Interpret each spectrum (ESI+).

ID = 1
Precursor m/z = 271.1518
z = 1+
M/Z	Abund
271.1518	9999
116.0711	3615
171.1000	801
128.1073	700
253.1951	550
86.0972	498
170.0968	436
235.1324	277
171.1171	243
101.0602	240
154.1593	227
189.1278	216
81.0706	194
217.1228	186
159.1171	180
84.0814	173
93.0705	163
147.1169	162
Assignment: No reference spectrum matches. No confident formula. By mass alone: 171.1171 C13H15+, 128.1073 C7H14NO+, 101.0602 C5H9O2+, 86.0972 C5H12N+, 81.0706 C6H9+. Retention time: 234 s.

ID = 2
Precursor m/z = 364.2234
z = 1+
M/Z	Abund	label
171.1495	9999	C9H19N2O+
199.1444	3918	C10H19N2O2+
166.0865	1073	C9H12NO2+
120.0812	873	C8H10N+
265.1551	665	C14H21N2O3+ (C5H9NO lost)
267.1318	630
364.2199	429	C19H30N3O4+ (precursor)
84.0815	380
235.1806	269
136.0620	230
116.0711	221
86.0971	180
154.0475	154
221.1269	133
130.0863	126
323.1470	119
122.0606	110
346.2090	107
Assignment: [M+H]+ of C19H29N3O4; probably Val-Val-Phe, CC(C)C(N)C(=O)NC(C(=O)NC(Cc1ccccc1)C(=O)O)C(C)C or a near isomer. (p = 0.74). Retention time: 232 s.
Possible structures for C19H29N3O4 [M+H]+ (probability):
  74% Val-Val-Phe, CC(C)C(N)C(=O)NC(C(=O)NC(Cc1ccccc1)C(=O)O)C(C)C
  26% none of these

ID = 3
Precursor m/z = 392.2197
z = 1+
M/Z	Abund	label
199.1444	9999	C10H19N2O2+
98.0970	3745	C6H12N+
88.0764	2856	C4H10NO+
227.1393	1811	C11H19N2O3+
171.1494	1640	C9H19N2O+
86.0971	1378	C5H12N+
120.0812	1152	C8H10N+
155.1181	878	C8H15N2O+
166.0865	714	C9H12NO2+
142.1229	461	C8H16NO+
86.0607	409	C4H8NO+
181.1339	316
116.0710	294
183.1132	257
113.0714	245
392.2138	214
149.0235	132
127.1233	118
Assignment: Best ion formula, uncertain: C20H30N3O5+. (p = 0.62). Retention time: 231 s.

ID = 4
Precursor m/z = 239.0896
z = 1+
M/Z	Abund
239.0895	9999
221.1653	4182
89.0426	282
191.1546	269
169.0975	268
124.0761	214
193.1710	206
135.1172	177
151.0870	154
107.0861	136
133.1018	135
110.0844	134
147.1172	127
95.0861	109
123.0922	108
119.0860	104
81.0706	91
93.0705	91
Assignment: Composition C10H16NaO5+; not identified further. This ion alone may not settle the call. Retention time: 229 s.

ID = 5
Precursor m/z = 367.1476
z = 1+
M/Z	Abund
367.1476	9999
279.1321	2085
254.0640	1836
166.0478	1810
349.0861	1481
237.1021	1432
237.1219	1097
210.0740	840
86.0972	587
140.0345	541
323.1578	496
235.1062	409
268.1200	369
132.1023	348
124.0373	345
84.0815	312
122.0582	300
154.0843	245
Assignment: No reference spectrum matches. No confident formula. Neutral losses: CO2 to 323.1578, C5H8O4 to 235.1062. By mass alone: 140.0345 C6H6NO3+, 132.1023 C6H14NO2+, 86.0972 C5H12N+, 84.0815 C5H10N+. Retention time: 240 s.

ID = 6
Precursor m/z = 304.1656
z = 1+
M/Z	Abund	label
188.0709	9999	C11H10NO2+
205.0976	6479	C11H13N2O2+ (C5H9NO lost)
146.0603	1051	C9H8NO+
152.1437	928	C10H18N+
304.1655	870	C16H22N3O3+ (precursor)
127.0870	496	C6H11N2O+
258.1319	382
159.0919	341
258.1597	272
86.0971	266
244.1916	209
132.1022	198
226.1802	189
132.0813	184
251.1289	183
144.0813	177
177.0553	165
84.0816	160
Assignment: [M+H]+ of C16H21N3O3; probably Val-trp, CC(C)C(N)C(=O)NC(Cc1c[nH]c2ccccc12)C(=O)O or a near isomer. (p = 0.88). Retention time: 240 s.
Possible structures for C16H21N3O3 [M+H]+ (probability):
  41% Val-trp, CC(C)C(N)C(=O)NC(Cc1c[nH]c2ccccc12)C(=O)O
  5% 2-(2-aminopentanoylamino)-3-(1H-indol-3-yl)propanoic acid, CCCC(N)C(=O)NC(Cc1c[nH]c2ccccc12)C(=O)O
  3% NCCCCC(=O)NC(Cc1c[nH]c2ccccc12)C(=O)O (in silico)
  51% none of these

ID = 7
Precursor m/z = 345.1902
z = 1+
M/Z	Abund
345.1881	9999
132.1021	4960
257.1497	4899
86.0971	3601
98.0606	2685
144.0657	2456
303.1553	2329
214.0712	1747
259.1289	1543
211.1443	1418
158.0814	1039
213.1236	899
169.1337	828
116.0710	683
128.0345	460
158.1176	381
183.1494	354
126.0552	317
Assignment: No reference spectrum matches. No confident formula. By mass alone: 144.0657 C6H10NO3+, 132.1021 C6H14NO2+, 128.0345 C5H6NO3+, 126.0552 C6H8NO2+, 116.0710 C5H10NO2+, 98.0606 C5H8NO+, 86.0971 C5H12N+. Retention time: 239 s.

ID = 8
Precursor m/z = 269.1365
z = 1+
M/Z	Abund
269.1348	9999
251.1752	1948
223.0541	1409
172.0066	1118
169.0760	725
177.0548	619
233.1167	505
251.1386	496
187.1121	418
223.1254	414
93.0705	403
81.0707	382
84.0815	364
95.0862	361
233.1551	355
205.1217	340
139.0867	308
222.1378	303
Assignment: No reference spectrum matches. No confident formula. Neutral losses: 2 H2O to 233.1167, CH2O2 + H2O to 205.1217. By mass alone: 95.0862 C7H11+, 93.0705 C7H9+, 84.0815 C5H10N+, 81.0707 C6H9+. Retention time: 239 s.

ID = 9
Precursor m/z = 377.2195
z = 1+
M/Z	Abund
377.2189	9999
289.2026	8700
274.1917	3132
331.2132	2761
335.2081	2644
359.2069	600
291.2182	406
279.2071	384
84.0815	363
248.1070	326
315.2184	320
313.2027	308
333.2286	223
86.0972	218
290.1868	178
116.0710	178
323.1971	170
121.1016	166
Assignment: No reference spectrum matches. Ranked ion formulas (unconfirmed): C19H29N4O4+ 0.46. Neutral losses: C2H2O to 335.2081, CH2O2 to 331.2132. Retention time: 239 s.

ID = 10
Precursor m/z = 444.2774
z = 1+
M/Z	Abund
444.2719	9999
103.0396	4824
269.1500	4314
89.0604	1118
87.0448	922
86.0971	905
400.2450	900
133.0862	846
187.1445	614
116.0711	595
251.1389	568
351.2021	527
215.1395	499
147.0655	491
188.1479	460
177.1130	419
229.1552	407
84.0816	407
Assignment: Best ion formula, uncertain: C25H36N3O4+. What was isolated is the M+2 isotope of that ion. (p = 0.52). Retention time: 238 s.

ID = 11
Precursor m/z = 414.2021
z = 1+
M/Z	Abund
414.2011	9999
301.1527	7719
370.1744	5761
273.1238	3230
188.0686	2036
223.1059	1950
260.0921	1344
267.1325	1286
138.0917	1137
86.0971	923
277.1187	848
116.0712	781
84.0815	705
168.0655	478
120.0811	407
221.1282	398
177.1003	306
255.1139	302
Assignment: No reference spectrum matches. No confident formula. By mass alone: 138.0917 C8H12NO+, 120.0811 C8H10N+, 116.0712 C5H10NO2+, 86.0971 C5H12N+, 84.0815 C5H10N+. Retention time: 232 s.

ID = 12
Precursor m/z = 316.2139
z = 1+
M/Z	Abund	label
130.0866	9999	C6H12NO2+
316.2170	4240
112.0762	3188	C6H10NO+
84.0815	2434	C5H10N+
101.0603	705	C5H9O2+
255.1622	542
298.2054	420
188.0709	404
100.0762	317
126.0917	307
280.1946	296
86.0971	284
270.1244	238
298.1635	223
134.0967	216
143.1181	207
178.0865	173
132.0811	148
Assignment: Ion C16H30NO5+, likely [M+H]+ of C16H29NO5; structure open. (p = 0.71). Retention time: 237 s.

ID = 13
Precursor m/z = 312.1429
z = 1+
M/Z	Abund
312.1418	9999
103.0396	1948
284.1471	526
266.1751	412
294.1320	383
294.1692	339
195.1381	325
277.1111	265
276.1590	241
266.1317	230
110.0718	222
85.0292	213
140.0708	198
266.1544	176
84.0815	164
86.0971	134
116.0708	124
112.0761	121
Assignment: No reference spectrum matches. No confident formula. Neutral losses: H2O to 294.1320, CO to 284.1471. By mass alone: 140.0708 C7H10NO2+, 116.0708 C5H10NO2+, 112.0761 C6H10NO+, 103.0396 C4H7O3+, 86.0971 C5H12N+, 85.0292 C4H5O2+, 84.0815 C5H10N+. Retention time: 233 s.

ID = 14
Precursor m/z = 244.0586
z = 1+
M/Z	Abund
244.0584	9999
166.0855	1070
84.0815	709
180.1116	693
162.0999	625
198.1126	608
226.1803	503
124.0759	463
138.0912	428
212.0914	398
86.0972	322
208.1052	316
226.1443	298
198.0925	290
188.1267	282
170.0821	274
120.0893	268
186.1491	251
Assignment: Composition C11H11NNaO4+; not identified further. This ion alone may not settle the call. Retention time: 231 s.

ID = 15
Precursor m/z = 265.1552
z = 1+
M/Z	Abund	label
166.0865	9999	C9H12NO2+ (C5H9NO lost)
120.0812	6616	C8H10N+
265.1546	3044	C14H21N2O3+ (precursor)
139.0504	1200	C6H7N2O2+
219.1498	576	C13H19N2O+ (CH2O2 lost)
204.1750	251
131.0706	230
149.0597	215
84.0815	208
109.1018	166
121.0399	162
131.0496	161
202.1582	105
136.1123	104
Assignment: Tentatively 2-(5-aminopentanoylamino)-3-phenylpropanoic acid, NCCCCC(=O)NC(Cc1ccccc1)C(=O)O or a related isomer (C14H20N2O3, [M+H]+). Likely class: Carboxylic acids and derivatives. (p = 0.51). Retention time: 234 s.
Possible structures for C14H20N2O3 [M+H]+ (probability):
  16% 2-(5-aminopentanoylamino)-3-phenylpropanoic acid, NCCCCC(=O)NC(Cc1ccccc1)C(=O)O
  11% 2-(4-aminopentanoylamino)-3-phenylpropanoic acid, CC(N)CCC(=O)NC(Cc1ccccc1)C(=O)O
  4% 2-[(4-amino-2-methylbutanoyl)amino]-3-phenylpropanoic acid, CC(CCN)C(=O)NC(Cc1ccccc1)C(=O)O
  69% none of these

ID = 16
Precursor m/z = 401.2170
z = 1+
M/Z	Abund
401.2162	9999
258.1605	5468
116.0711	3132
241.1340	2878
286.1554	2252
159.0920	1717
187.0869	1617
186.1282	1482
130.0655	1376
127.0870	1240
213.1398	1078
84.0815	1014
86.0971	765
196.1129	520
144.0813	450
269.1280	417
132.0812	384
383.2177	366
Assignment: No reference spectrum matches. No confident formula. By mass alone: 159.0920 C10H11N2+, 144.0813 C10H10N+, 132.0812 C9H10N+, 130.0655 C9H8N+, 127.0870 C6H11N2O+, 116.0711 C5H10NO2+, 86.0971 C5H12N+, 84.0815 C5H10N+. Retention time: 233 s.

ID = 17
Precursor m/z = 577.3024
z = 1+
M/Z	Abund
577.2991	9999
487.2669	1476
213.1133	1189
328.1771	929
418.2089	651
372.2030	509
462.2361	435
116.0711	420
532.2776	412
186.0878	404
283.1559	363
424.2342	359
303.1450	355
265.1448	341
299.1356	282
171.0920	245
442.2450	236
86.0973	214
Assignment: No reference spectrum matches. No confident formula. By mass alone: 171.0920 C11H11N2+, 116.0711 C5H10NO2+, 86.0973 C5H12N+. Retention time: 230 s.

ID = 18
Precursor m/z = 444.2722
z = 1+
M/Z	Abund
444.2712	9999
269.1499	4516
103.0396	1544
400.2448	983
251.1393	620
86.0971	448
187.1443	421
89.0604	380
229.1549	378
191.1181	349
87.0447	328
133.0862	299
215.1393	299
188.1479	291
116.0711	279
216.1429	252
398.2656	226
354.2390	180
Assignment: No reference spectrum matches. Ranked ion formulas (unconfirmed): C21H38N3O7+ 0.37. By mass alone: 133.0862 C6H13O3+, 116.0711 C5H10NO2+, 103.0396 C4H7O3+, 89.0604 C4H9O2+, 87.0447 C4H7O2+, 86.0971 C5H12N+. Retention time: 237 s.

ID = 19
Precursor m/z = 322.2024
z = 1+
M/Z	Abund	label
322.2021	9999	C18H28NO4+ (precursor)
204.1386	2551	C13H18NO+
222.1491	2198	C13H20NO2+
101.0603	1022	C5H9O2+
304.1918	522	C18H26NO3+ (H2O lost)
86.0971	273	C5H12N+
286.1807	218	C18H24NO2+ (2 H2O lost)
150.0915	216	C9H12NO+
83.0498	211	C5H7O+
176.1434	176	C12H18N+
223.1327	164	C13H19O3+ (C5H9NO lost)
145.1012	159	C11H13+
276.1637	137
133.0321	134
304.1578	131
84.0813	129	C5H10N+
120.0813	102
251.1278	97
Assignment: Best ion formula, uncertain: C18H28NO4+. This scan alone may not settle the call. (p = 0.81). Retention time: 234 s.

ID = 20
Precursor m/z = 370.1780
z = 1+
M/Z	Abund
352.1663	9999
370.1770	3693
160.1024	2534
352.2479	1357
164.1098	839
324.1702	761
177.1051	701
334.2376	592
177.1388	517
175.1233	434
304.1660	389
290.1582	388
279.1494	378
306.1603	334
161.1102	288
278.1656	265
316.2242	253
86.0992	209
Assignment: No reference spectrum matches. Ranked ion formulas (unconfirmed): C20H24N3O4+ 0.25. Retention time: 238 s.

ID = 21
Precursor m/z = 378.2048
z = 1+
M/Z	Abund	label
378.2015	9999	C19H28N3O5+ (precursor)
203.0819	4099	C11H11N2O2+
147.0920	1328	C9H11N2+
177.1027	871	C10H13N2O+
159.0919	867	C10H11N2+
86.0972	863	C5H12N+
88.0764	826	C4H10NO+
163.0869	709	C9H11N2O+
84.0815	704	C5H10N+
116.0710	671	C5H10NO2+
265.0800	520
334.1737	489
202.1442	438	C10H20NO3+
360.1104	437
184.1332	424	C10H18NO2+
332.1969	396	C18H26N3O3+ (CH2O2 lost)
120.0813	391	C8H10N+
175.0871	337	C10H11N2O+
Assignment: Best ion formula, uncertain: C19H28N3O5+. This ion alone may not settle the call. (p = 0.54). Retention time: 231 s.

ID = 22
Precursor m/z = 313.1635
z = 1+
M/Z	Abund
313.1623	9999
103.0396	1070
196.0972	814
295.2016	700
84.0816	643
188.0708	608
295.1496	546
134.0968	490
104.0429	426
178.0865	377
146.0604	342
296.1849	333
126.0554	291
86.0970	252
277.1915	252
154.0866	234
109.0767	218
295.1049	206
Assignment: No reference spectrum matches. No confident formula. By mass alone: 154.0866 C8H12NO2+, 134.0968 C9H12N+, 126.0554 C6H8NO2+, 109.0767 C6H9N2+, 103.0396 C4H7O3+, 86.0970 C5H12N+, 84.0816 C5H10N+. Retention time: 235 s.

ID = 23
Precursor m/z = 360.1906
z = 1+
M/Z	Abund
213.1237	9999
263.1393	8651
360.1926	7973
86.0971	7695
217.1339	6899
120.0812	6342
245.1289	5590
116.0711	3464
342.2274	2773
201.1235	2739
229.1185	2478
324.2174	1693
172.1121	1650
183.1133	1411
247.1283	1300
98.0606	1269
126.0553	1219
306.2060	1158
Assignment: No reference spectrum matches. Ranked ion formulas (unconfirmed): C19H26N3O4+ 0.23. By mass alone: 172.1121 C12H14N+, 126.0553 C6H8NO2+, 120.0812 C8H10N+, 116.0711 C5H10NO2+, 98.0606 C5H8NO+, 86.0971 C5H12N+. Retention time: 230 s.

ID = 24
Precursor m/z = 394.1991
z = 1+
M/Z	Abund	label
86.0971	9999	C5H12N+
229.1187	3220	C10H17N2O4+
120.0812	2401	C8H10N+
166.0866	2375	C9H12NO2+
201.1237	2168	C9H17N2O3+
281.1139	2132	C13H17N2O5+
183.1133	1618	C9H15N2O2+
152.0570	1482
84.0816	790	C5H10N+
235.1069	785
333.1354	565	C18H21O6+ (CH7N3 lost)
116.0712	561	C5H10NO2+
246.0768	483	C13H12NO4+
263.1039	481	C13H15N2O4+
221.0922	393
182.1546	362
376.1758	354
200.0708	341
Assignment: Ion C19H28N3O6+, likely [M+H]+ of C19H27N3O6; structure open. (p = 0.97). Retention time: 239 s.
Possible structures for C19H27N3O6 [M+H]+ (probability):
  30% Ile-Asp-Phe, CCC(C)C(N)C(=O)NC(CC(=O)O)C(=O)NC(Cc1ccccc1)C(=O)O
  12% Leu-Asp-Phe, CC(C)CC(N)C(=O)NC(CC(=O)O)C(=O)NC(Cc1ccccc1)C(=O)O
  58% none of these

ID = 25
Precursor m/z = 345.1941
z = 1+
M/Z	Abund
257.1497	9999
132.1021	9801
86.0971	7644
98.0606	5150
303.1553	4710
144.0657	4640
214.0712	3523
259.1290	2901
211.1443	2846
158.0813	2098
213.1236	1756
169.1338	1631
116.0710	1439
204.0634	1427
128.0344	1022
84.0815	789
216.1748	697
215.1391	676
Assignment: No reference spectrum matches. No confident formula. By mass alone: 144.0657 C6H10NO3+, 132.1021 C6H14NO2+, 128.0344 C5H6NO3+, 116.0710 C5H10NO2+, 98.0606 C5H8NO+, 86.0971 C5H12N+, 84.0815 C5H10N+. Retention time: 238 s.

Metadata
Organism: Mus musculus
Mass spectrometer: Q Exactive
Study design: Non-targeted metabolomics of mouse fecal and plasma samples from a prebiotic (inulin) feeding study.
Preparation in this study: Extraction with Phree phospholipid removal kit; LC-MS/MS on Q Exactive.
Extract: Phree phospholipid removal kit
Treatment: inulin prebiotic
Material: feces
Data set: Plasma and Fecal Samples
